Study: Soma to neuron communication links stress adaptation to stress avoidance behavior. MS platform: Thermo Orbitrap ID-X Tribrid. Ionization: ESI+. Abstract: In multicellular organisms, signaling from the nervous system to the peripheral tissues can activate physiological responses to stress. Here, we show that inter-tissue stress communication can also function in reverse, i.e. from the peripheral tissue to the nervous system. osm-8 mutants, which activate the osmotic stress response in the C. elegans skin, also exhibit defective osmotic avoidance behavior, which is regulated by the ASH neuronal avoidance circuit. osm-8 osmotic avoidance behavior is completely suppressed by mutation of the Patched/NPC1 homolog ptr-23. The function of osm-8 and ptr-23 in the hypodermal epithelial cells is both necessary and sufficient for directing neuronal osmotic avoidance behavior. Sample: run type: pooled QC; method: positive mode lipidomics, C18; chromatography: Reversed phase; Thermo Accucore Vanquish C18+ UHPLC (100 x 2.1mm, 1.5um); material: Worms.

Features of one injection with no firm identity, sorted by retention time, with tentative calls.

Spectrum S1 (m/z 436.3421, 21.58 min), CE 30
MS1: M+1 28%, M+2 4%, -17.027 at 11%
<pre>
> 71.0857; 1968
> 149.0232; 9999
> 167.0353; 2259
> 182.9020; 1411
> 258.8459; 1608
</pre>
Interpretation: C26H46NO4+; most likely C26H42O4 as [M+NH4]+. No structure assigned. Confidence 0.92.
Chance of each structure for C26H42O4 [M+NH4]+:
  Dinonyl phthalate, CCCCCCCCCOC(=O)c1ccccc1C(=O)OCCCCCCCCC (0.11)
  Octyl decyl phthalate, CCCCCCCCCCOC(=O)c1ccccc1C(=O)OCCCCCCCC (0.05)
  1-O-heptyl 2-O-undecyl benzene-1,2-dicarboxylate, CCCCCCCCCCCOC(=O)c1ccccc1C(=O)OCCCCCCC (0.04)
  bis(2-ethylheptyl) benzene-1,2-dicarboxylate, CCCCCC(CC)COC(=O)c1ccccc1C(=O)OCC(CC)CCCCC (0.03)
  not listed (0.77)
Assigned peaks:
  149.0232 C8H5O3+
  71.0857 C5H11+

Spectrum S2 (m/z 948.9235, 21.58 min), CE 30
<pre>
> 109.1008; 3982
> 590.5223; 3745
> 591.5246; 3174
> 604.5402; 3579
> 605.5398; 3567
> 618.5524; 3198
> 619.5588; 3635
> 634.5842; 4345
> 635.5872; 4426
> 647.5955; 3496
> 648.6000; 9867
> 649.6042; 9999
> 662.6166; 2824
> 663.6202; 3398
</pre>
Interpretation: Low-mass fragments fit 109.1008 C8H13+. The spectrum may be mixed.

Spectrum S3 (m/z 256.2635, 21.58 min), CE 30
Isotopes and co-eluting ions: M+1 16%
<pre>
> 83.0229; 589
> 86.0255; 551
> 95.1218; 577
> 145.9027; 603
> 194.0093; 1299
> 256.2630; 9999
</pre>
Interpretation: Best ion formula, uncertain: C16H34NO+. Possibly formed in the source.

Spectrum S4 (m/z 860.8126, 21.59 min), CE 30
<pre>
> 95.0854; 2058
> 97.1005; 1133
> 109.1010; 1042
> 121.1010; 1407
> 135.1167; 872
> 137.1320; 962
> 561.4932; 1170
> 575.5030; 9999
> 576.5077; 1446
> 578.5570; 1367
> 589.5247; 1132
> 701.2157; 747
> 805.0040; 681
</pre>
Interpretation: Best ion formula, uncertain: C56H107O5+. The spectrum may be mixed.

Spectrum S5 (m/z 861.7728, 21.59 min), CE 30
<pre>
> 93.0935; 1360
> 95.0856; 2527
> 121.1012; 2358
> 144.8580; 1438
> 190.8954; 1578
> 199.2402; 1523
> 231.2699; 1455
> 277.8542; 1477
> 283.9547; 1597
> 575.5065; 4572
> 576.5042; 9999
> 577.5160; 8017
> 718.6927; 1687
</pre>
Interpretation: The ion is C54H102NO6+. The selected precursor is its M+1 isotope peak.

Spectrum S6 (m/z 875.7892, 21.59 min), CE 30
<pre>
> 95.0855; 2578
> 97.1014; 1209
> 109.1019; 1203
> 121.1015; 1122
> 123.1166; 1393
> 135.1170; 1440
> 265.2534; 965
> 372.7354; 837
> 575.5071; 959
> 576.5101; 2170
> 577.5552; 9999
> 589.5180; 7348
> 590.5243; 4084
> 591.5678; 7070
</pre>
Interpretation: Best ion formula, uncertain: C55H104NO6+. The spectrum may be mixed.

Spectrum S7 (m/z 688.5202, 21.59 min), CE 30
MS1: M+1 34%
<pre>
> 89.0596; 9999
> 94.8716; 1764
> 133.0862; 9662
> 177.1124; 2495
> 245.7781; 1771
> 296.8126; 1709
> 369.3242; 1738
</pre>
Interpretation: C34H74NO12+; most likely C34H70O12 as [M+NH4]+. No structure assigned. Class: Organooxygen compounds. Confidence 0.84.
Chance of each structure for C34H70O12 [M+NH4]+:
  CCCCCCCCCCCCOCCOCCOCCOCCOCCOCCOCCOCCOCCOCCOCCO (0.36)
  CCCCCCCCCCC(C)OCCOCCOCCOCCOCCOCCOCCOCCOCCOCCOCCO (in silico) (0.04)
  not listed (0.60)
Assigned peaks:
  177.1124 C8H17O4+
  133.0862 C6H13O3+
  89.0596 C4H9O2+

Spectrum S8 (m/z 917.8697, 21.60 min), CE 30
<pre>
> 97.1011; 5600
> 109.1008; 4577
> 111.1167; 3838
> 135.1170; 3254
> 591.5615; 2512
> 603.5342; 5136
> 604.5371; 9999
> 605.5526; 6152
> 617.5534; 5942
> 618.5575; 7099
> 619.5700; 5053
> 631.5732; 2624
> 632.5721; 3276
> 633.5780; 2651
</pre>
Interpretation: Best ion formula, uncertain: C59H114NO5+. The selected precursor is its M+1 isotope peak. Confidence 0.84.

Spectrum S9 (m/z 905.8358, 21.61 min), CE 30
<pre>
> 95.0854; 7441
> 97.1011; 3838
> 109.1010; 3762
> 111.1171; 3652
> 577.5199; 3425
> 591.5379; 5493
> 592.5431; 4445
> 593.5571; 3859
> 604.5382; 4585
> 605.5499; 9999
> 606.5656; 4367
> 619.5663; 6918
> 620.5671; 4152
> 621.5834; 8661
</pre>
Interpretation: The ion is C57H110NO6+. The selected precursor is its M+1 isotope peak. The spectrum may be mixed.

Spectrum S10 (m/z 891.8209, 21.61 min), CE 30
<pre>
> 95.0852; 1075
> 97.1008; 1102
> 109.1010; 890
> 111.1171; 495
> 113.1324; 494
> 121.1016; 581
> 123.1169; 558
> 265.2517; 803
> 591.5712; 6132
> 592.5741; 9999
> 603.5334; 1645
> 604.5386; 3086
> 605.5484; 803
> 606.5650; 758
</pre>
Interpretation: Best ion formula, uncertain: C56H108NO6+. The selected precursor is its M+1 isotope peak. The spectrum may be mixed.

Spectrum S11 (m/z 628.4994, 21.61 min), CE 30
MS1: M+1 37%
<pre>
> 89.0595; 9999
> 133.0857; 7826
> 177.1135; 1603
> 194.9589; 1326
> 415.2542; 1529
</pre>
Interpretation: [M+NH4]+ of C32H66O10; a weak lead is CCCCCCCCCCCCCCOCCOCCOCCOCCOCCOCCOCCOCCOCCO or something close to it. Class: Organooxygen compounds. Confidence 0.66.
Chance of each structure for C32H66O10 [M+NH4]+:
  CCCCCCCCCCCCCCOCCOCCOCCOCCOCCOCCOCCOCCOCCO (0.66)
  not listed (0.34)
Assigned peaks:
  415.2542 C18H39O10+
  177.1135 C11H15NO+•
  133.0857 C6H13O3+
  89.0595 C4H9O2+

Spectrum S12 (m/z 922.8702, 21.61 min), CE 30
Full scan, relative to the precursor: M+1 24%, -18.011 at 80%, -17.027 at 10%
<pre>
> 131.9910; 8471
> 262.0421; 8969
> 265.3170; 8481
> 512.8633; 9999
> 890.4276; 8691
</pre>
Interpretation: Best ion formula, uncertain: C58H114NO6+. The selected precursor is its M+2 isotope peak.

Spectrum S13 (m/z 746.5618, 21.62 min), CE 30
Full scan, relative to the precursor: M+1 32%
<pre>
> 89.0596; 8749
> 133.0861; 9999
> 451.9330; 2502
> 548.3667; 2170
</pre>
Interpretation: C37H80NO13+; most likely C37H76O13 as [M+NH4]+. No structure assigned. Confidence 0.72.
Chance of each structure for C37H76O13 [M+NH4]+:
  CCCCCCCCCCCCCOCCOCCOCCOCCOCCOCCOCCOCCOCCOCCOCCOCCO (0.18)
  not listed (0.82)
Assigned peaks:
  133.0861 C6H13O3+
  89.0596 C4H9O2+

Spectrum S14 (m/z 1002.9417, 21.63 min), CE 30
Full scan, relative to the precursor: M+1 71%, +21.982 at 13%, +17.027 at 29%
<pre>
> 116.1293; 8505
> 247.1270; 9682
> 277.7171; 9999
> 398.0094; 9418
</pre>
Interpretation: Best ion formula, uncertain: C64H124NO6+. Some main peaks are unassigned, so the spectrum may be mixed.

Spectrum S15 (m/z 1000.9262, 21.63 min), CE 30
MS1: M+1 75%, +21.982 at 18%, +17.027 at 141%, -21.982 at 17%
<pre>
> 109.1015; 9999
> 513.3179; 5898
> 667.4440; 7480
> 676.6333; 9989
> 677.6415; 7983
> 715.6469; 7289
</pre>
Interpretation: Best ion formula, uncertain: C64H122NO6+. Confidence 0.75.
Assigned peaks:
  715.6469 C46H85NO4+•
  677.6415 C44H85O4+
  109.1015 C8H13+
